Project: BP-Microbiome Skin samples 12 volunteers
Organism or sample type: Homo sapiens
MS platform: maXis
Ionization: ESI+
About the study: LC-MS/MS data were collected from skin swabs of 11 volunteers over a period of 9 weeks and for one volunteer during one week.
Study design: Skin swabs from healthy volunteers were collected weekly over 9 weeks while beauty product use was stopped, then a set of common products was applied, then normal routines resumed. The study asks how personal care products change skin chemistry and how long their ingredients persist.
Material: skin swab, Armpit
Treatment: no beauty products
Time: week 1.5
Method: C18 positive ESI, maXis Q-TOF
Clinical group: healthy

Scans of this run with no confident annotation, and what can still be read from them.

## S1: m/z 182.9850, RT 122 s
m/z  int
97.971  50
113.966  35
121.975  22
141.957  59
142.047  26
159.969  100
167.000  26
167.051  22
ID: Reads as inorganic or metal-containing ion. Estimated probability 0.80.

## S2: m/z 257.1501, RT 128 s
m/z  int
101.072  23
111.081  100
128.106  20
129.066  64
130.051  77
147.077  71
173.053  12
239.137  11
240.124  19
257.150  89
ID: Ion C12H21N2O4+, likely [M+H]+ of C12H20N2O4; structure open. Likely class: Carboxylic acids and derivatives. Estimated probability 0.72.
Assigned peaks: 101.072 C4H9N2O+ (loss of C8H12O3); 111.081 C7H11O+ (loss of C5H10N2O3); 128.106 C7H14NO+ (loss of C5H7NO3); 129.066 C5H9N2O2+ (loss of C7H12O2); 130.051 C5H8NO3+ (loss of C7H13NO); 147.077 C5H11N2O3+ (loss of C7H10O); 239.137 C12H19N2O3+ (loss of H2O); 240.124 C12H18NO4+ (loss of NH3); 257.150 precursor
Structure candidates for C12H20N2O4 [M+H]+, most likely first: N(2)-[(2E)-3-methylhex-2-enoyl]-glutamine, CCCC(C)=CC(=O)NC(CCC(N)=O)C(=O)O: 0.17; 5-amino-2-(hept-2-enoylamino)-5-oxopentanoic acid, CCCCC=CC(=O)NC(CCC(N)=O)C(=O)O (in silico): 0.06; something else: 0.77

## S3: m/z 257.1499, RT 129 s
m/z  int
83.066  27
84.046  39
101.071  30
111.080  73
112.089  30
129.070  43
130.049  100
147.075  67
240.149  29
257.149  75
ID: Ion C12H21N2O4+, likely [M+H]+ of C12H20N2O4; structure open. Likely class: Carboxylic acids and derivatives. Estimated probability 0.83.
Assigned peaks: 101.071 C4H9N2O+ (loss of C8H12O3); 111.080 C7H11O+ (loss of C5H10N2O3); 129.070 C10H9+ (loss of C2H12N2O4); 130.049 C5H8NO3+ (loss of C7H13NO); 147.075 C5H11N2O3+ (loss of C7H10O); 257.149 precursor
Structure candidates for C12H20N2O4 [M+H]+, most likely first: 5-amino-2-(3-methylidenehexanoylamino)-5-oxopentanoic acid, C=C(CCC)CC(=O)NC(CCC(N)=O)C(=O)O: 0.14; N(2)-[(2E)-3-methylhex-2-enoyl]-glutamine, CCCC(C)=CC(=O)NC(CCC(N)=O)C(=O)O: 0.05; 5-amino-2-(hept-2-enoylamino)-5-oxopentanoic acid, CCCCC=CC(=O)NC(CCC(N)=O)C(=O)O (in silico): 0.03; something else: 0.78

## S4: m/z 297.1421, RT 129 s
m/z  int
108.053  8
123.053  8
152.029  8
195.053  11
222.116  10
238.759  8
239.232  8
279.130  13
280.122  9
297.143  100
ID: Best ion formula, uncertain: C12H22N2NaO5+. A better scan would help confirm this.

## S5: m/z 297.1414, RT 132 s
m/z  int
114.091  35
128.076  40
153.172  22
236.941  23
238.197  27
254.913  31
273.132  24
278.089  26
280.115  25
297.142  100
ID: Best ion formula, uncertain: C12H22N2NaO5+. A better scan would help confirm this.

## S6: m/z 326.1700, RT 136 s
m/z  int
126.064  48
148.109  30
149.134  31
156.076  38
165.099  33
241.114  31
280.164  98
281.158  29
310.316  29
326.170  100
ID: Best ion formula, uncertain: C15H24N3O5+. A better scan would help confirm this.

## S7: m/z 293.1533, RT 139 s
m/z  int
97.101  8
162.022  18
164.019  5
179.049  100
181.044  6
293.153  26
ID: Likely S-(1-hydroxy-3-methylhexan-3-yl)-cysteinylglycine, CCCC(C)(CCO)SCC(N)C(=O)NCC(=O)O or a close isomer (C12H24N2O4S, [M+H]+). Likely class: Carboxylic acids and derivatives. Estimated probability 0.71.
Assigned peaks: 97.101 C7H13+ (loss of C5H12N2O4S); 162.022 C5H8NO3S+ (loss of C7H17NO); 179.049 C5H11N2O3S+ (loss of C7H14O); 293.153 precursor
Structure candidates for C12H24N2O4S [M+H]+, most likely first: S-(1-hydroxy-3-methylhexan-3-yl)-cysteinylglycine, CCCC(C)(CCO)SCC(N)C(=O)NCC(=O)O: 0.71; something else: 0.29

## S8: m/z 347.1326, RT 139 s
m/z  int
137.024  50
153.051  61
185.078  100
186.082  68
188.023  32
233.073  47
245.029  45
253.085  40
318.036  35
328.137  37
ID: Composition C15H23O9+; not identified further. A better scan would help confirm this. Much of the strong signal is not assigned to this ion.

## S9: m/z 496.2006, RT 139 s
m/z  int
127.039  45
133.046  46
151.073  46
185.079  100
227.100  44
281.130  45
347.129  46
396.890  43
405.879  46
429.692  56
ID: Composition C20H34NO13+; not identified further. A better scan would help confirm this.

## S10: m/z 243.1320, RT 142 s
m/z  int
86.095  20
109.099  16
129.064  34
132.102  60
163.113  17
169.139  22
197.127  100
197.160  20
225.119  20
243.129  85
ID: Neutral losses: CH2O2 to 197.127. Low-mass fragments fit 86.095 C5H12N+. Commonly read as 86.095 (leucine or isoleucine immonium), though other structures fit. No formula scored well. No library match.

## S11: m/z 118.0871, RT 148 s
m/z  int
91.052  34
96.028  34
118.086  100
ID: Composition C5H12NO2+; not identified further. A better scan would help confirm this.

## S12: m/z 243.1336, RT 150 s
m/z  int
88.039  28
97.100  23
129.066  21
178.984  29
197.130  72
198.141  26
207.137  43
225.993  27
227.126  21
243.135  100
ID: Ion C11H19N2O4+, likely [M+H]+ of C11H18N2O4; structure open.

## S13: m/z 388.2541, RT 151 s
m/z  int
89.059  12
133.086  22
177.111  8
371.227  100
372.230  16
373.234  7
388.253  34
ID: Likely Octaethylene glycol, OCCOCCOCCOCCOCCOCCOCCOCCO (C16H34O9, [M+NH4]+). Likely class: Organooxygen compounds. Estimated probability 0.85.
Assigned peaks: 89.059 C4H9O2+ (piece *CCOCCO); 133.086 C6H13O3+ (piece *CCOCCOCCO); 177.111 C8H17O4+ (piece *CCOCCOCCOCCO); 371.227 C16H35O9+ (loss of NH3); 388.253 precursor
Structure candidates for C16H34O9 [M+NH4]+, most likely first: Octaethylene glycol, OCCOCCOCCOCCOCCOCCOCCOCCO: 0.85; something else: 0.15

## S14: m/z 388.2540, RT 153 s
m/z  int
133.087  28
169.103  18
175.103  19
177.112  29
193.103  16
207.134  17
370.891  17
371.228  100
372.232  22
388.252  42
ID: Best ion formula, uncertain: C16H38NO9+. A better scan would help confirm this.

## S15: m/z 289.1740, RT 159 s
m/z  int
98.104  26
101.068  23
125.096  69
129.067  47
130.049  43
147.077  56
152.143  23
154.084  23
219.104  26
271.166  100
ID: Ion C13H25N2O5+, likely [M+H]+ of C13H24N2O5; structure open. Likely class: Carboxylic acids and derivatives. A better scan would help confirm this. Estimated probability 0.92.
Assigned peaks: 125.096 C8H13O+ (loss of C5H12N2O4); 129.067 C5H9N2O2+ (loss of C8H16O3); 130.049 C5H8NO3+ (loss of C8H17NO2); 147.077 C5H11N2O3+ (loss of C8H14O2); 152.143 C10H18N+ (loss of C3H7NO5); 271.166 C13H23N2O4+ (loss of H2O)
Structure candidates for C13H24N2O5 [M+H]+, most likely first: 5-amino-2-(3-hydroxyoctanoylamino)-5-oxopentanoic acid, CCCCCC(O)CC(=O)NC(CCC(N)=O)C(=O)O (in silico): 0.16; CCCCC(C)(O)CC(=O)NC(CCC(N)=O)C(=O)O: 0.06; something else: 0.78

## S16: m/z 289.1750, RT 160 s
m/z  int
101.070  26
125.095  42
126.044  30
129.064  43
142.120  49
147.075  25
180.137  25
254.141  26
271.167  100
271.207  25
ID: Ion C13H25N2O5+, likely [M+H]+ of C13H24N2O5; structure open. A better scan would help confirm this. Estimated probability 0.92.
Assigned peaks: 101.070 C4H9N2O+ (loss of C9H16O4); 125.095 C8H13O+ (loss of C5H12N2O4); 129.064 C5H9N2O2+ (loss of C8H16O3); 147.075 C5H11N2O3+ (loss of C8H14O2); 180.137 C11H18NO+ (loss of C2H7NO4); 271.167 C13H23N2O4+ (loss of H2O)
Structure candidates for C13H24N2O5 [M+H]+, most likely first: 5-amino-2-(3-hydroxyoctanoylamino)-5-oxopentanoic acid, CCCCCC(O)CC(=O)NC(CCC(N)=O)C(=O)O (in silico): 0.16; CCCCC(C)(O)CC(=O)NC(CCC(N)=O)C(=O)O: 0.06; something else: 0.78

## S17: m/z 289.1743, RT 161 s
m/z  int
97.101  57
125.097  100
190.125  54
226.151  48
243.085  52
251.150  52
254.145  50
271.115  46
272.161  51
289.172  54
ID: Low-mass fragments fit 97.101 C7H13+. No formula scored well. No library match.

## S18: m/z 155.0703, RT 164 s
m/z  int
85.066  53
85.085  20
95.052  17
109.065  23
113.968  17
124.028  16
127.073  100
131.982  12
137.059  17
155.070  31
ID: Composition C8H11O3+; not identified further. A better scan would help confirm this.

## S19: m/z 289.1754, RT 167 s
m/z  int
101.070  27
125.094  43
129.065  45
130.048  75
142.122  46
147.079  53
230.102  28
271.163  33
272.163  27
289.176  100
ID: Ion C13H25N2O5+, likely [M+H]+ of C13H24N2O5; structure open. Estimated probability 0.81.
Assigned peaks: 101.070 C4H9N2O+ (loss of C9H16O4); 129.065 C5H9N2O2+ (loss of C8H16O3); 130.048 C5H8NO3+ (loss of C8H17NO2); 142.122 C8H16NO+ (loss of C5H9NO4); 147.079 C10H11O+ (loss of C3H14N2O4); 230.102 C10H16NO5+ (loss of C3H9N); 271.163 C13H23N2O4+ (loss of H2O); 289.176 precursor
Structure candidates for C13H24N2O5 [M+H]+, most likely first: 5-amino-2-(3-hydroxyoctanoylamino)-5-oxopentanoic acid, CCCCCC(O)CC(=O)NC(CCC(N)=O)C(=O)O (in silico): 0.11; CCCCC(C)(O)CC(=O)NC(CCC(N)=O)C(=O)O: 0.10; something else: 0.79

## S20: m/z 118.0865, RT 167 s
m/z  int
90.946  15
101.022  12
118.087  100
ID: Best ion formula, uncertain: C5H12NO2+. A better scan would help confirm this.

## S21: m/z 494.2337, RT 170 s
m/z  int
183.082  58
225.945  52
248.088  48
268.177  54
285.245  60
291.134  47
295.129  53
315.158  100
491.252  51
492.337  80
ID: Best ion formula, uncertain: C25H36NO9+. A better scan would help confirm this. Estimated probability 0.67.
Assigned peaks: 183.082 C13H11O+; 268.177 C11H26NO6+; 315.158 C19H23O4+ (loss of C6H13NO5)

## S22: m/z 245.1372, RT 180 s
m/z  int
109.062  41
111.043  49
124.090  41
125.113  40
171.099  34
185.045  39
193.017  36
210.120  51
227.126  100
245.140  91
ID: Best ion formula, uncertain: C12H21O5+. A better scan would help confirm this.

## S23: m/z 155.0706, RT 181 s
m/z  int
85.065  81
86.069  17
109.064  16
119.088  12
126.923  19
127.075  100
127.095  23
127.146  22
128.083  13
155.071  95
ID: Composition C8H11O3+; not identified further. A better scan would help confirm this. Estimated probability 0.98.
Assigned peaks: 85.065 C5H9O+ (loss of C3H2O2); 109.064 C7H9O+ (loss of CH2O2); 127.075 C7H11O2+ (loss of CO); 155.071 precursor

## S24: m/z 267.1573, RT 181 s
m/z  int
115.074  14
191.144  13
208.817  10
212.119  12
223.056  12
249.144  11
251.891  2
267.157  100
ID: Best ion formula, uncertain: C15H23O4+. A better scan would help confirm this. Estimated probability 0.84.
Assigned peaks: 115.074 C6H11O2+ (loss of C9H12O2); 191.144 C13H19O+ (loss of C2H4O3); 267.157 precursor
Structure candidates for C15H22O4 [M+H]+, most likely first: CC1=COC2OC3(C)CCC4C(C)CCC1C24OO3: 0.19; CC1CCC(O)C23OC4C(OC(C)(C)C4C12C)C3=O: 0.04; isonordoperoxide, CC1CC(=O)C2=C1C(O)C1(C(C)C)CCC2(C)OO1: 0.04; something else: 0.73

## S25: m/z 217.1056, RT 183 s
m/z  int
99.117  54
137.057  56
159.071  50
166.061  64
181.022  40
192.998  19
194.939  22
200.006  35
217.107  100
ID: Best ion formula, uncertain: C10H17O5+. A better scan would help confirm this.

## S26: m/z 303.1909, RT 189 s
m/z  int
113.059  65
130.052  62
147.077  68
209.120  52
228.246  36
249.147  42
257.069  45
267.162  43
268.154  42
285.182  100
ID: Composition C14H27N2O5+; not identified further. A better scan would help confirm this.

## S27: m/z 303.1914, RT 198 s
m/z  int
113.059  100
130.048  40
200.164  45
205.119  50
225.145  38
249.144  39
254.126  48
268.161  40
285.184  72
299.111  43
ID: Composition C14H27N2O5+; not identified further. A better scan would help confirm this.

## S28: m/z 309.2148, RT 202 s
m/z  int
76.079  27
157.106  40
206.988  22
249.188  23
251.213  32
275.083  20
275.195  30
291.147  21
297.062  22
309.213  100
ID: Best ion formula, uncertain: C15H30N2NaO3+. Another ion of the same compound would help confirm this.

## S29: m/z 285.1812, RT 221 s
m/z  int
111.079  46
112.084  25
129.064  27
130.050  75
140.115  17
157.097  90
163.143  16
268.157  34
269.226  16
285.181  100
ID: Ion C14H25N2O4+, likely [M+H]+ of C14H24N2O4; structure open. Estimated probability 0.83.
Assigned peaks: 111.079 C7H11O+ (loss of C7H14N2O3); 129.064 C5H9N2O2+ (loss of C9H16O2); 130.050 C5H8NO3+ (loss of C9H17NO); 157.097 C7H13N2O2+ (loss of C7H12O2); 163.143 C7H19N2O2+ (loss of C7H6O2); 285.181 precursor

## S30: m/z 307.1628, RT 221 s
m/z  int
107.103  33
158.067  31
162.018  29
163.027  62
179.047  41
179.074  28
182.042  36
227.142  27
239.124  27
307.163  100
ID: Best ion formula, uncertain: C14H24N2NaO4+. Another ion of the same compound would help confirm this.

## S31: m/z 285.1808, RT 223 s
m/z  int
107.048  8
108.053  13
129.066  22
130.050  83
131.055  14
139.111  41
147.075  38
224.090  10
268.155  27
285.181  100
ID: Tentatively the lipid FA 9:1 amide of glutamine (C14H24N2O4, [M+H]+). Estimated probability 0.55.
Assigned peaks: 107.048 C7H7O+ (loss of C7H18N2O3); 129.066 C5H9N2O2+ (loss of C9H16O2); 130.050 C5H8NO3+ (loss of C9H17NO); 139.111 C9H15O+ (loss of C5H10N2O3); 147.075 C5H11N2O3+ (loss of C9H14O); 268.155 C14H22NO4+ (loss of NH3); 285.181 precursor

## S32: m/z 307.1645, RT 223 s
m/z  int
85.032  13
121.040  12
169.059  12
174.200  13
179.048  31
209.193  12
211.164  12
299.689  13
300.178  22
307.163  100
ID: Composition C14H24N2NaO4+; not identified further. Another ion of the same compound would help confirm this.

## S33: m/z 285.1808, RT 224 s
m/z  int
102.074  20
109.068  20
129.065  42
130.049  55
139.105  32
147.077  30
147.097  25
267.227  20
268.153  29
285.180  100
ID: Ion C14H25N2O4+, likely [M+H]+ of C14H24N2O4; structure open.

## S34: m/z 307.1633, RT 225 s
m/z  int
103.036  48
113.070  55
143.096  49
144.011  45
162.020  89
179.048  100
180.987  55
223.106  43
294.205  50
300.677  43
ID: Composition C14H24N2NaO4+; not identified further. Another ion of the same compound would help confirm this.
